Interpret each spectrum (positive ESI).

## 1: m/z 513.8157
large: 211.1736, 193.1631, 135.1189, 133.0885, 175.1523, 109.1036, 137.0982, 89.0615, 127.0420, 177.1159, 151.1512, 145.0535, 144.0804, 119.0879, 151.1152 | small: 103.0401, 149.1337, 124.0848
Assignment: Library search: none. Formula: undetermined. By mass alone: 149.1337 C11H17+. Retention time: 236 s.

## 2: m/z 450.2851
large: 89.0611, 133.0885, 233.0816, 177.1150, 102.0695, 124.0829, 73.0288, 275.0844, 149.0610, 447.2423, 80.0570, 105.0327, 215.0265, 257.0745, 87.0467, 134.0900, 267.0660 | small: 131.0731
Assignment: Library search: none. Formula: undetermined. By mass alone: 89.0611 C4H9O2+, 73.0288 C3H5O2+. Commonly read as 89.0611 (polyethylene glycol unit), though other structures fit. Retention time: 230 s.

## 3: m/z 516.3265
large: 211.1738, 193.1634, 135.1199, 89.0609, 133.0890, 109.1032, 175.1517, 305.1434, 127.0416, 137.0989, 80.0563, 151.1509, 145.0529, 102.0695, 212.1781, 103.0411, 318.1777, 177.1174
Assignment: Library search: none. Formula: undetermined. By mass alone: 89.0609 C4H9O2+. Commonly read as 89.0609 (polyethylene glycol unit), though other structures fit. Retention time: 238 s.

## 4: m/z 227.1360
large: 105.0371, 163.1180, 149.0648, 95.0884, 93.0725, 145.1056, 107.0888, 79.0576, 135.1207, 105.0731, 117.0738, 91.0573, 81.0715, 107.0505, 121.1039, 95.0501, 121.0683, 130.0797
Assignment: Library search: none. Formula: undetermined. Neutral losses: CH2O2 + H2O to 163.1180. Retention time: 249 s.

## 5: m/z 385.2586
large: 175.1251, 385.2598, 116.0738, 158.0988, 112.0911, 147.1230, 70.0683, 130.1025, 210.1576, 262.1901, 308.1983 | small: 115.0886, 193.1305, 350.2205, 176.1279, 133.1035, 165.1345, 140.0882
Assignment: Ion formula probably C17H33N6O4+. A better scan would help confirm this. Some main peaks are unassigned, so the spectrum may be mixed. Retention time: 251 s.

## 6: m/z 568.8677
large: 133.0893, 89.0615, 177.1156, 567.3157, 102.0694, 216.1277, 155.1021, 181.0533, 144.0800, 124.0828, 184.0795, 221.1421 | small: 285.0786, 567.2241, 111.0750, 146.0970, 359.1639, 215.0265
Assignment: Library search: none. Formula: undetermined. By mass alone: 146.0970 C10H12N+. Retention time: 243 s.

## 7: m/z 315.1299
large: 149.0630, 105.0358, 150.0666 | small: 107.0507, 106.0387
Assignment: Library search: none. Ranked ion formulas (unconfirmed): C16H19N4OS+ 0.16. Retention time: 239 s.

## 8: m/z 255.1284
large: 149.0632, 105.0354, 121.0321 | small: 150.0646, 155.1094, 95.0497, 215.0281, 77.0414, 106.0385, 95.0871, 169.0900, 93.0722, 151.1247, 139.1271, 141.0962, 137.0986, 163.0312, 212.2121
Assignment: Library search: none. Ranked ion formulas (unconfirmed): C11H19N4OS+ 0.11. Retention time: 237 s.

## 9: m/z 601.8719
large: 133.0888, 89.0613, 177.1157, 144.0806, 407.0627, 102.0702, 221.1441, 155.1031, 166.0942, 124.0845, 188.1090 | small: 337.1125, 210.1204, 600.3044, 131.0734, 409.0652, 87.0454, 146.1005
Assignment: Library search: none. Formula: undetermined. By mass alone: 89.0613 C4H9O2+, 87.0454 C4H7O2+. Commonly read as 89.0613 (polyethylene glycol unit), though other structures fit. Retention time: 245 s.

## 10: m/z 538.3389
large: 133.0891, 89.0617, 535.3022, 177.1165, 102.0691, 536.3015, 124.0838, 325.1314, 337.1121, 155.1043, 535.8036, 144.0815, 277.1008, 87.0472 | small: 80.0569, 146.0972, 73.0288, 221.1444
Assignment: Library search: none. Formula: undetermined. By mass alone: 146.0972 C10H12N+, 144.0815 C10H10N+, 73.0288 C3H5O2+. Retention time: 239 s.

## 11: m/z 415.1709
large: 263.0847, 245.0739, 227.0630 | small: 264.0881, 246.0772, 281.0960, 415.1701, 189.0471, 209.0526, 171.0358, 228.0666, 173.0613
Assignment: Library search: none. Ranked ion formulas (unconfirmed): C22H27N2O4S+ 0.29. Retention time: 212 s.

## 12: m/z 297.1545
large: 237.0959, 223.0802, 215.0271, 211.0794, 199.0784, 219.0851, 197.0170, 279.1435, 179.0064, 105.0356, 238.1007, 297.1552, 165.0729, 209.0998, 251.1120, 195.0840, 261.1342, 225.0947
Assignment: Likely metal adduct ion. Retention time: 226 s.

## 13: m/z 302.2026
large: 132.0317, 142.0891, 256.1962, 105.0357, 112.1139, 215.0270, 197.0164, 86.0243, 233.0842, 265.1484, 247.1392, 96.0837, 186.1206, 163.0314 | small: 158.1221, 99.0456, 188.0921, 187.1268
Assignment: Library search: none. Formula: undetermined. Neutral losses: CH2O2 to 256.1962. By mass alone: 99.0456 C5H7O2+, 86.0243 C3H4NO2+. Retention time: 232 s.

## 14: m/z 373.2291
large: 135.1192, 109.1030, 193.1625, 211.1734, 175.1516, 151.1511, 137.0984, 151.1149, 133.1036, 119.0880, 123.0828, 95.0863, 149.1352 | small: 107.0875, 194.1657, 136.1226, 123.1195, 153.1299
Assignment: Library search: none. Formula: undetermined. Neutral losses: C6H10O5 to 211.1734, C6H12O6 to 193.1625. By mass alone: 95.0863 C7H11+. Retention time: 215 s.

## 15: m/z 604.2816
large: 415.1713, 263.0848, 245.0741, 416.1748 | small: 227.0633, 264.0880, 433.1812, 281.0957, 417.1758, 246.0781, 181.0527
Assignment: Ion C30H39N5NaO7+, likely [M+Na]+ of C30H39N5O7; structure open. Another ion of the same compound would help confirm this. Retention time: 212 s.
Assigned peaks: 245.0741 C7H14N2NaO6+

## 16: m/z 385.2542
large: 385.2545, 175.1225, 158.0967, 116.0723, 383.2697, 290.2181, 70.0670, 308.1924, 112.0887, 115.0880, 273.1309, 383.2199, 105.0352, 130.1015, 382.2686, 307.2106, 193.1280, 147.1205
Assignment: Ion C17H33N6O4+, likely [M+H]+ of C17H32N6O4; structure open. A better scan would help confirm this. Retention time: 245 s.
Assigned peaks: 115.0880 C5H11N2O+; 158.0967 C11H12N+; 175.1225 C11H15N2+; 193.1280 C6H17N4O3+; 273.1309 C9H17N6O4+; 290.2181 C12H28N5O3+; 307.2106 C11H27N6O4+; 385.2545 C17H33N6O4+ precursor

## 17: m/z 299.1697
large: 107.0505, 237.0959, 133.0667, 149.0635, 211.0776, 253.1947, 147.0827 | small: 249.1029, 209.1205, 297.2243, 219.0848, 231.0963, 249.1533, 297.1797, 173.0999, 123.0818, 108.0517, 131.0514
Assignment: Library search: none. Ranked ion formulas (unconfirmed): C16H27O3S+ 0.30. By mass alone: 123.0818 C8H11O+. Retention time: 219 s.

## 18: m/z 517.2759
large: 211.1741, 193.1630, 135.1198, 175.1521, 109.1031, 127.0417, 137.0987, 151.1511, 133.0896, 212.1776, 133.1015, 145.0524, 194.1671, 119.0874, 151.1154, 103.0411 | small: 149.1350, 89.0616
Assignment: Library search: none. Formula: undetermined. By mass alone: 133.1015 C10H13+. Retention time: 236 s.

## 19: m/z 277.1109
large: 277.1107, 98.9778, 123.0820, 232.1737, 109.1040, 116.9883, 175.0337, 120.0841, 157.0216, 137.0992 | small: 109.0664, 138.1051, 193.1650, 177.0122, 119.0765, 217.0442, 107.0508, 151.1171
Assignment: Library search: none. Formula: undetermined. By mass alone: 123.0820 C8H11O+, 109.0664 C7H9O+. Retention time: 236 s.

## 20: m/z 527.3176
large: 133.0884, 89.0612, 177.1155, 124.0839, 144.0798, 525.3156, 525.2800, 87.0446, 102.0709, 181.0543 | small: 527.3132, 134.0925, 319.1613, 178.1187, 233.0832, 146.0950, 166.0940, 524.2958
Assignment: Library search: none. Formula: undetermined. By mass alone: 89.0612 C4H9O2+, 87.0446 C4H7O2+. Commonly read as 89.0612 (polyethylene glycol unit), though other structures fit. Retention time: 238 s.

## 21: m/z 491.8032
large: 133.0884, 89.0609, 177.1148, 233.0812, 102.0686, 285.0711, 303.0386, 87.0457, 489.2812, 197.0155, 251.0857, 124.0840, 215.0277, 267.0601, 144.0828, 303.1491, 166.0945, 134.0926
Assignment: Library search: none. Formula: undetermined. By mass alone: 89.0609 C4H9O2+, 87.0457 C4H7O2+. Commonly read as 89.0609 (polyethylene glycol unit), though other structures fit. Retention time: 234 s.

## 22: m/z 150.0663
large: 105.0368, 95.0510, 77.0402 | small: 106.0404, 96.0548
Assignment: Ion C7H8N3O+, likely [M+H]+ of C7H7N3O; structure open. Some main peaks are unassigned, so the spectrum may be mixed. Retention time: 223 s.

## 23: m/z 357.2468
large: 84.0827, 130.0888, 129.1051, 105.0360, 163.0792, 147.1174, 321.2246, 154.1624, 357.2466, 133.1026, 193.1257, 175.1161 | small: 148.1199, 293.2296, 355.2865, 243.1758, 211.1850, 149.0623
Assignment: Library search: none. Formula: undetermined. Neutral losses: 2 H2O to 321.2246. By mass alone: 147.1174 C11H15+. Retention time: 246 s.

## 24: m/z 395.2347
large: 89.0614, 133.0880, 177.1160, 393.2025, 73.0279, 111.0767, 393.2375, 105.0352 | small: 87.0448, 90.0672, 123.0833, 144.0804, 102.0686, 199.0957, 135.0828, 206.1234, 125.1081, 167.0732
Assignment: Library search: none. Formula: undetermined. By mass alone: 125.1081 C7H13N2+, 87.0448 C4H7O2+, 73.0279 C3H5O2+. Retention time: 220 s.

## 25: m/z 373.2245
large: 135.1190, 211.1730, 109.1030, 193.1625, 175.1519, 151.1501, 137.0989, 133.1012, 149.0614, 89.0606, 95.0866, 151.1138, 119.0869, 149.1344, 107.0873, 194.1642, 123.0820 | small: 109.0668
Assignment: The ion is C19H33O7+. A better scan would help confirm this. Some main peaks are unassigned, so the spectrum may be mixed. Retention time: 217 s.

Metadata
Source: Homo sapiens
MS platform: maXis
Study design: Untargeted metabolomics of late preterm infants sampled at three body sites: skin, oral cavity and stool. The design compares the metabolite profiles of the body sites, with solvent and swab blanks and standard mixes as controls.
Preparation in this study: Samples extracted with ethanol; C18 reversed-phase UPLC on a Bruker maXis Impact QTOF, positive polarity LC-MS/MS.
Clinical group: healthy late preterm infant
Method: C18 RP-UPLC maXis Impact positive mode
Material: oral cavity swab
